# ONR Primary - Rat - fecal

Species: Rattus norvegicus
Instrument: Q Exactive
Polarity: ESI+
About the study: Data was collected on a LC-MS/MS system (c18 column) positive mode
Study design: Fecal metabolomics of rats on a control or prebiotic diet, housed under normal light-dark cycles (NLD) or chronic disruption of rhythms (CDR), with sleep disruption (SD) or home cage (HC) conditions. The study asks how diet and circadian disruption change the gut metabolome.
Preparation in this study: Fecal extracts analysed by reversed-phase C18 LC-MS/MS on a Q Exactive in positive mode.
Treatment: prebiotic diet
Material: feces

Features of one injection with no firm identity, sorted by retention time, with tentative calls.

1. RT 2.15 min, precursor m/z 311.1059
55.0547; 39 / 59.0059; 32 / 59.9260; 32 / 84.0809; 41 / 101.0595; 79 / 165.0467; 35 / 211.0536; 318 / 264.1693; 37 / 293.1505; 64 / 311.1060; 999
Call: Small ions: 101.0595 C5H9O2+, 84.0809 C5H10N+, 55.0547 C4H7+. Formula candidates: C14H19N2O4S+ (56% of fragment height). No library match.

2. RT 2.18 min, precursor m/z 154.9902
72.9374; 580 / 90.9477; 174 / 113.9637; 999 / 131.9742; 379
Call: Likely inorganic or metal-containing ion. Estimated probability 0.80.

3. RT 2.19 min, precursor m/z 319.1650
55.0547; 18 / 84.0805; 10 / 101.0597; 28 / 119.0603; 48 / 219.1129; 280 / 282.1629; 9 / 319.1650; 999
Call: Formula candidates: C17H23N2O4+ (73% of fragment height). The first would be C17H22N2O4 as [M+H]+. Under C17H23N2O4+: peaks explained: 219.1129 C12H15N2O2+, 119.0603 C7H7N2+, 101.0597 C5H9O2+, 55.0547 C4H7+. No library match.

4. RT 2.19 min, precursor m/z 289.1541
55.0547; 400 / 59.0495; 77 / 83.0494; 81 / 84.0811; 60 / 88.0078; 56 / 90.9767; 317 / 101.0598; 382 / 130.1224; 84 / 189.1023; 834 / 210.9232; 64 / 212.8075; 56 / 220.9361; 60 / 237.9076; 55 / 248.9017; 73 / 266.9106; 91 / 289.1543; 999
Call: Formula candidates: C16H21N2O3+ (58% of fragment height). The first would be C16H20N2O3 as [M+H]+. Under C16H21N2O3+: assigned ions: 189.1023 C11H13N2O+, 130.1224 C7H16NO+, 101.0598 C5H9O2+, 84.0811 C5H10N+, 83.0494 C5H7O+, 59.0495 C3H7O+, 55.0547 C4H7+. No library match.

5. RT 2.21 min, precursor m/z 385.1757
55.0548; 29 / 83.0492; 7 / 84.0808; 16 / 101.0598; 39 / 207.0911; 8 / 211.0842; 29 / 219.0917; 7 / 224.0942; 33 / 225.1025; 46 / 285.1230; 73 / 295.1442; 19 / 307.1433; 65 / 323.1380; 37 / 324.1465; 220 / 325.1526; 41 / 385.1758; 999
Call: Formula candidates: C21H25N2O5+ (91% of fragment height). The first would be C21H24N2O5 as [M+H]+. Under C21H25N2O5+: fragment formulas: 323.1380 C19H19N2O3+, 307.1433 C19H19N2O2+, 295.1442 C18H19N2O2+, 285.1230 C16H17N2O3+, 225.1025 C14H13N2O+, 101.0598 C5H9O2+, 84.0808 C5H10N+, 55.0548 C4H7+. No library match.

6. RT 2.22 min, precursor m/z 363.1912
70.0879; 9 / 101.0595; 18 [C5H9O2+] / 163.0868; 20 [C9H11N2O+] / 169.8411; 10 / 231.9233; 12 / 239.2736; 11 / 245.1290; 18 [C14H17N2O2+] / 263.1387; 139 [C14H19N2O3+] / 273.7252; 13 / 363.1906; 999 [precursor]
Call: Best ion formula, uncertain: C19H27N2O5+. A better scan would help confirm this. Estimated probability 0.70.
Structure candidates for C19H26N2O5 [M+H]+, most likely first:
  CC(C)(C)OC(=O)N1CCCC1C(=O)NC(Cc1ccccc1)C(=O)O, p=0.24
  CC(C)(C)OC(=O)NC(Cc1ccccc1)C(=O)N1CCCC1C(=O)O, p=0.12
  none of these, p=0.64

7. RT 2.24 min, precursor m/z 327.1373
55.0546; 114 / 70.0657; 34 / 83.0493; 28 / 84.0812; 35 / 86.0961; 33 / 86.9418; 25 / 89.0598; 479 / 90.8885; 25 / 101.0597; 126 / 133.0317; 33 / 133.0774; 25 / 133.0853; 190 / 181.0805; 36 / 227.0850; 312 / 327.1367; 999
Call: Small ions: 101.0597 C5H9O2+, 89.0598 C4H9O2+, 86.0961 C5H12N+, 84.0812 C5H10N+, 83.0493 C5H7O+, 70.0657 C4H8N+, 55.0546 C4H7+. Formula candidates: C15H23N2O4S+ (83% of fragment height). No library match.

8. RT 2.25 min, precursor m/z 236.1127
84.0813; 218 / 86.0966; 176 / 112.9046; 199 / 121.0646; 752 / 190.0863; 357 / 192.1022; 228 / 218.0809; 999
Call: Small ions: 86.0966 C5H12N+, 84.0813 C5H10N+. No formula scored well. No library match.

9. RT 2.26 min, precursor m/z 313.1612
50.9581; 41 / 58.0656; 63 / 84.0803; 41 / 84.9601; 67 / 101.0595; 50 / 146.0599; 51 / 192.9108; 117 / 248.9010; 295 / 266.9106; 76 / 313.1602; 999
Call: Small ions: 101.0595 C5H9O2+, 84.0803 C5H10N+, 58.0656 C3H8N+. No formula scored well. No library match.

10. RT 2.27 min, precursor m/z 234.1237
56.9883; 30 / 82.0028; 46 / 84.0807; 48 [C5H10N+] / 141.8288; 38 / 143.0728; 76 [C10H9N+•] / 169.0523; 55 / 174.0369; 75 / 192.0481; 210 / 198.1034; 77 [C12H12N3+ (loss of 2 H2O)] / 201.0238; 75 / 207.8517; 34 / 216.0481; 338 / 216.1134; 757 [C12H14N3O+ (loss of H2O)] / 217.1193; 43 / 219.0352; 247 / 234.1241; 999 [precursor]
Call: Ion C12H16N3O2+, likely [M+H]+ of C12H15N3O2; structure open. A better scan would help confirm this. Estimated probability 0.83.

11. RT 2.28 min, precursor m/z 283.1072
55.0549; 135 [C4H7+] / 83.0494; 37 / 96.0445; 55 [C5H6NO+] / 101.0598; 273 [C5H9O2+] / 109.0763; 37 / 118.0653; 51 [C8H8N+] / 135.0914; 253 [C8H11N2+] / 144.0812; 42 [C10H10N+] / 146.0601; 608 [C9H8NO+] / 183.0954; 126 / 188.0706; 999 [C11H10NO2+ (loss of C5H5NO)] / 189.0745; 41 / 209.1291; 126 / 223.1451; 129
Call: Composition C16H15N2O3+; not identified further. A better scan would help confirm this. Estimated probability 0.92.
Structure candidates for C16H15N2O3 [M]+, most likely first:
  O=C(O)C(Cc1c[nH]c2ccccc12)[n+]1cccc(O)c1 (in silico), p=0.18
  none of these, p=0.82

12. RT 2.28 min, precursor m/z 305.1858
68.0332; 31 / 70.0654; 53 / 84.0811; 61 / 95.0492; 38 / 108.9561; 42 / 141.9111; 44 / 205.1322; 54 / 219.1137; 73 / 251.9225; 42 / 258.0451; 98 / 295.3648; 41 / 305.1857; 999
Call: Best ion formula, uncertain: C17H25N2O3+.

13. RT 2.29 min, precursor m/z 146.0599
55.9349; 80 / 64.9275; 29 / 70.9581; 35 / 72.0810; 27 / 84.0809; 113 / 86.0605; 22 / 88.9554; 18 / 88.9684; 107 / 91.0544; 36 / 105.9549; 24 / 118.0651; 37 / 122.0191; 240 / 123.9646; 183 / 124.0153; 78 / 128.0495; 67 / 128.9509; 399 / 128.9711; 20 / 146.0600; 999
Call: Composition C9H8NO+; not identified further. Much of the strong signal is not assigned to this ion.

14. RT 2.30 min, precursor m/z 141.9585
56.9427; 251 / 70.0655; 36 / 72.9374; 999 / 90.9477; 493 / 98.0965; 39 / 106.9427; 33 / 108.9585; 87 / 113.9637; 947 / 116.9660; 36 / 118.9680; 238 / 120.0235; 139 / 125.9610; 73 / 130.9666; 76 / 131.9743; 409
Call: Likely inorganic or metal-containing ion. Estimated probability 0.80.

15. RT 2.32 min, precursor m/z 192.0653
146.0600; 999 [C9H8NO+ (loss of CH2O2)] / 147.0639; 40 / 192.0654; 104 [precursor]
Call: Ion C10H10NO3+, likely [M+H]+ of C10H9NO3; structure open. Estimated probability 0.77.
Structure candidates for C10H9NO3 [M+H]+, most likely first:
  5-hydroxyindole-3-acetic acid, O=C(O)Cc1c[nH]c2ccc(O)cc12, p=0.34
  (2-oxo-2,3-dihydro-1H-indol-3-yl)acetic acid, O=C(O)CC1C(O)=Nc2ccccc21, p=0.04
  none of these, p=0.62

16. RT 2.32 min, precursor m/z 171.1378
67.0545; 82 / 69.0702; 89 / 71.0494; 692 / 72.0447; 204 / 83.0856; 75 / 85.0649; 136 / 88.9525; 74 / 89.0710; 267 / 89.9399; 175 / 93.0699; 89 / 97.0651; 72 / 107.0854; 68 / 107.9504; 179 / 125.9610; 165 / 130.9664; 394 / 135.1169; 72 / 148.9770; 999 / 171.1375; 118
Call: Composition C10H19O2+; not identified further. Much of the strong signal is not assigned to this ion.

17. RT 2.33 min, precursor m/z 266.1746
52.0182; 36 [C3H2N+] / 84.0811; 51 [C5H10N+] / 84.9600; 57 / 112.0762; 52 [C6H10NO+] / 130.8903; 41 / 137.1076; 94 / 166.1233; 251 [C10H16NO+] / 174.9002; 39 / 176.1431; 53 [C12H18N+ (loss of C3H6O3)] / 180.1261; 40 / 266.1758; 999 [precursor]
Call: Ion C15H24NO3+, likely [M+H]+ of C15H23NO3; structure open. Estimated probability 0.75.

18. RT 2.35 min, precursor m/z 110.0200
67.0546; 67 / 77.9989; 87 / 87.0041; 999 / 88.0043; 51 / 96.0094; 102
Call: Likely magnesium adduct ion: MgC2H4N3O+. A better scan would help confirm this. Estimated probability 0.90.

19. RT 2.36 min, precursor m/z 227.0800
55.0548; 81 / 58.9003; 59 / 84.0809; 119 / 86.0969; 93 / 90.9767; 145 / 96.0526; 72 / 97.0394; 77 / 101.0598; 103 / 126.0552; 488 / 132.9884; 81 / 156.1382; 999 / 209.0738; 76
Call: Small ions: 126.0552 C6H8NO2+, 101.0598 C5H9O2+, 97.0394 C4H5N2O+, 86.0969 C5H12N+, 84.0809 C5H10N+, 55.0548 C4H7+. No formula scored well. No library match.

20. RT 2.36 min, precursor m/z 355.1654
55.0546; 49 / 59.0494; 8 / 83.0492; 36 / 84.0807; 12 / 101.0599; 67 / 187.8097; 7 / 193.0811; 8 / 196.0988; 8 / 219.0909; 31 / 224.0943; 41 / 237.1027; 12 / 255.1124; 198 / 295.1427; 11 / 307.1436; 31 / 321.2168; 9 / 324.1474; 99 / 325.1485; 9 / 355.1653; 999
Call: Formula candidates: C20H23N2O4+ (81% of fragment height). The first would be C20H22N2O4 as [M+H]+. Under C20H23N2O4+: peaks explained: 307.1436 C19H19N2O2+, 255.1124 C15H15N2O2+, 237.1027 C15H13N2O+, 219.0909 C15H11N2+, 101.0599 C5H9O2+, 84.0807 C5H10N+, 83.0492 C5H7O+, 59.0494 C3H7O+, 55.0546 C4H7+. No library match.

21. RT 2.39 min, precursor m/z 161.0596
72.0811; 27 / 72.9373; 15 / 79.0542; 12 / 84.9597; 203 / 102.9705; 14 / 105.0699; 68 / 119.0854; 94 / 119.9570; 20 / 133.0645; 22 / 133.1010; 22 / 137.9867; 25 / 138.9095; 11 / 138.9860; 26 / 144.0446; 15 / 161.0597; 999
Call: Best ion formula, uncertain: C10H9O2+.

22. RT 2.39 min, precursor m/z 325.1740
55.0548; 38 [C4H7+] / 59.0496; 8 [C3H7O+] / 83.0494; 13 [C5H7O+] / 84.0809; 9 [C5H10N+] / 101.0598; 44 [C5H9O2+] / 112.0755; 10 [C6H10NO+] / 125.0705; 14 [C6H9N2O+] / 126.0551; 21 [C6H8NO2+] / 130.0860; 8 [C6H12NO2+] / 140.0706; 6 [C7H10NO2+] / 189.1019; 9 [C11H13N2O+] / 207.1129; 118 [C11H15N2O2+] / 208.1163; 7 / 225.1235; 114 [C11H17N2O3+] / 307.1646; 50 [C16H23N2O4+ (loss of H2O)] / 325.1757; 999 [precursor]
Call: Best ion formula, uncertain: C16H25N2O5+. Estimated probability 0.80.

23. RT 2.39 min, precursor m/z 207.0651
84.9599; 393 / 91.0546; 41 [C7H7+] / 97.9395; 38 / 119.0857; 42 [C9H11+ (loss of C2O4)] / 121.1015; 52 / 125.8373; 34 / 125.9866; 41 / 133.1013; 43 / 143.9967; 158 / 147.0803; 71 / 149.0592; 35 / 149.1069; 33 / 161.0598; 999 [C10H9O2+ (loss of CH2O2)] / 161.0963; 48 / 161.1327; 159 / 175.0867; 152 / 189.0545; 508 [C11H9O3+ (loss of H2O)] / 207.0649; 181 [precursor]
Call: Ion C11H11O4+, likely [M+H]+ of C11H10O4; structure open. Estimated probability 0.84.

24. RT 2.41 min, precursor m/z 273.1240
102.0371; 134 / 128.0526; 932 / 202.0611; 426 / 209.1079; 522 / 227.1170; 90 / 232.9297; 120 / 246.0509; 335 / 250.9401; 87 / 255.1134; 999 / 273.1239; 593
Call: Composition C15H17N2O3+; not identified further. A better scan would help confirm this.

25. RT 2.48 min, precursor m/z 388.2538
81.9956; 46 / 84.0812; 59 / 89.0597; 999 [C4H9O2+ from *CCOCCO] / 92.1068; 63 / 133.0862; 531 [C6H13O3+ from *CCOCCOCCO] / 177.1124; 249 [C8H17O4+ from *CCOCCOCCOCCO] / 326.1968; 66 / 371.2279; 113 [C16H35O9+ (loss of NH3)]
Call: [M+NH4]+ of C16H34O9, probably Octaethylene glycol, OCCOCCOCCOCCOCCOCCOCCOCCO. Estimated probability 0.80.
Structure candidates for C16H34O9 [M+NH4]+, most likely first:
  Octaethylene glycol, OCCOCCOCCOCCOCCOCCOCCOCCO, p=0.80
  none of these, p=0.20
